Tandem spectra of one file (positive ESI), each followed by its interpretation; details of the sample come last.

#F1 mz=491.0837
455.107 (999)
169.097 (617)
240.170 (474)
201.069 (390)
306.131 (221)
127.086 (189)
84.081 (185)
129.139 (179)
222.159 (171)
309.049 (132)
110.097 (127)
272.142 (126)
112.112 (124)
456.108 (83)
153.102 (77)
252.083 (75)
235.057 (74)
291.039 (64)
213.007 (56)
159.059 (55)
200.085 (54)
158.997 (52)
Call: Fragments with one fitting formula: 169.097 C8H13N2O2+, 153.102 C8H13N2O+, 129.139 C7H17N2+, 127.086 C6H11N2O+, 112.112 C7H14N+, 110.097 C7H12N+, 84.081 C5H10N+. Possible markers: 84.081 (lysine or pipecolate immonium). No formula scored well. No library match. Observed at 20 s.

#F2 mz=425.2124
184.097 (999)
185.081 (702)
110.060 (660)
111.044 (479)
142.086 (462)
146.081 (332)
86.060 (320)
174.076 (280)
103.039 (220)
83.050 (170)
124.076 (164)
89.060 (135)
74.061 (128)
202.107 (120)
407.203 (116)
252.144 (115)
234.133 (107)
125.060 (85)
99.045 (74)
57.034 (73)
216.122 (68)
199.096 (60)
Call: Precursor loses H2O to 407.203. Fragments with one fitting formula: 146.081 C6H12NO3+, 142.086 C7H12NO2+, 125.060 C7H9O2+, 124.076 C7H10NO+, 111.044 C6H7O2+, 110.060 C6H8NO+, 103.039 C4H7O3+, 99.045 C5H7O2+, 89.060 C4H9O2+, 86.060 C4H8NO+, 83.050 C5H7O+, 74.061 C3H8NO+. No formula scored well. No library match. Observed at 28 s.

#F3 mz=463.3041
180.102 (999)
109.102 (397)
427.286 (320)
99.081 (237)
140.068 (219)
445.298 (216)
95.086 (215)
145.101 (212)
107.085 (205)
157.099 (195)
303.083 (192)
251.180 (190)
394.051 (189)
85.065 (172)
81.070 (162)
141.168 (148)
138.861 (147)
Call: Tentative composition C27H43O6+. Observed at 219 s.

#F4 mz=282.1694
159.117 (999) "C12H15+ loss of C3H9NO4"
211.148 (976)
185.133 (786) "C14H17+ loss of CH7NO4"
109.101 (717) "C8H13+ loss of C7H11NO4"
157.101 (704) "C12H13+ loss of C3H11NO4"
225.164 (685)
81.070 (620) "C6H9+"
93.071 (619) "C7H9+ loss of C8H15NO4"
145.102 (575) "C11H13+ loss of C4H11NO4"
95.086 (565) "C7H11+ loss of C8H13NO4"
107.086 (522) "C8H11+ loss of C7H13NO4"
121.101 (462) "C9H13+ loss of C6H11NO4"
143.085 (456) "C11H11+ loss of C4H13NO4"
119.086 (451) "C9H11+ loss of C6H13NO4"
133.101 (449) "C10H13+ loss of C5H11NO4"
231.106 (441)
216.899 (392)
199.148 (372)
239.181 (368)
230.071 (363)
89.060 (329)
126.831 (317)
Call: C15H24NO4+; most likely C15H20O4 as [M+NH4]+. No structure assigned. Estimated probability 0.77. Observed at 239 s.

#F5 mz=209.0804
177.054 (999) "C10H9O3+ loss of CH4O"
145.028 (428) "C9H5O2+ loss of C2H8O2"
149.060 (219) "C9H9O2+ loss of C2H4O2"
191.106 (209)
95.086 (193) "C7H11+ loss of C4H2O4"
163.113 (162)
194.110 (156)
149.096 (142)
93.070 (115) "C7H9+ loss of C4H4O4"
107.086 (112) "C8H11+ loss of C3H2O4"
167.085 (111)
135.117 (99)
201.103 (97)
145.101 (95)
181.100 (91)
56.966 (84)
135.080 (79) "C9H11O+ loss of C2H2O3"
121.065 (79) "C8H9O+ loss of C3H4O3"
95.050 (78) "C6H7O+ loss of C5H6O3"
133.101 (76)
67.055 (76) "C5H7+ loss of C6H6O4"
173.097 (73)
Call: Tentatively Methyl ferulate, COC(=O)C=Cc1ccc(O)c(OC)c1 or a related isomer (C11H12O4, [M+H]+). Estimated probability 0.68. Observed at 240 s.
Ranked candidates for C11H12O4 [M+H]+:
36% Methyl ferulate, COC(=O)C=Cc1ccc(O)c(OC)c1
64% none of these

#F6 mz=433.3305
266.102 (999)
166.086 (699)
294.096 (510)
397.310 (344) "C27H41O2+ loss of 2 H2O"
415.323 (272) "C27H43O3+ loss of H2O"
109.102 (267) "C8H13+"
379.299 (263) "C27H39O+ loss of 3 H2O"
95.086 (233) "C7H11+"
202.085 (225)
81.070 (218) "C6H9+"
220.097 (215)
248.091 (202)
107.086 (201) "C8H11+"
69.071 (201) "C5H9+"
206.081 (199)
121.101 (189) "C9H13+"
145.101 (179) "C11H13+"
101.024 (160) "C4H5O3+"
147.117 (160) "C11H15+"
148.075 (158)
157.102 (152) "C12H13+"
119.086 (144) "C9H11+"
Call: The ion is C27H45O4+. Estimated probability 0.94. Observed at 242 s.
Ranked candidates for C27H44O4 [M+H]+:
11% Calcitetrol, C=C1C(=CC=C2CCCC3(C)C2CCC3C(C)CCC(O)C(C)(C)O)CC(O)CC1O
5% CC1=C(CCC(C)CO)OC2CC3C4CCC5CC(O)C(O)CC5(C)C4CCC3(C)C12
84% none of these

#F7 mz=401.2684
401.267 (999) "C25H37O4+ (precursor)"
383.257 (530)
107.086 (529) "C8H11+"
365.247 (436)
95.086 (416) "C7H11+"
121.101 (332) "C9H13+"
81.070 (305) "C6H9+"
159.117 (293) "C12H15+"
135.117 (287) "C10H15+"
161.132 (270) "C12H17+"
109.101 (252) "C8H13+"
119.086 (247) "C9H11+"
147.117 (245) "C11H15+"
93.070 (240) "C7H9+"
219.138 (228) "C14H19O2+ loss of C11H18O2"
157.101 (211) "C12H13+"
355.263 (208) "C24H35O2+ loss of CH2O2"
185.132 (186) "C14H17+"
105.070 (185) "C8H9+"
173.133 (175) "C13H17+"
133.101 (168) "C10H13+"
197.133 (157) "C15H17+"
Call: The ion is C25H37O4+. Estimated probability 0.99. Observed at 286 s.

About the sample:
Sample origin: Rattus norvegicus
MS platform: Q Exactive
Preparation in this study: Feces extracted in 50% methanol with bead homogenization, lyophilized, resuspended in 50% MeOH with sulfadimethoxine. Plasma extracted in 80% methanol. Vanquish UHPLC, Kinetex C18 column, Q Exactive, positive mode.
Material: feces
Latitude and longitude as deposited: 42.06 N, 87.67 W
Treatment: prebiotic diet (GOS and polydextrose)
Sleep: sleep deprivation
Method: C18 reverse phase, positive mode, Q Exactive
Extract: methanol-water methanol-water (1:1)
Time: time point 4
Strain: Sprague Dawley
Dataset: ONR Primary - Stool and Plasma
Keywords: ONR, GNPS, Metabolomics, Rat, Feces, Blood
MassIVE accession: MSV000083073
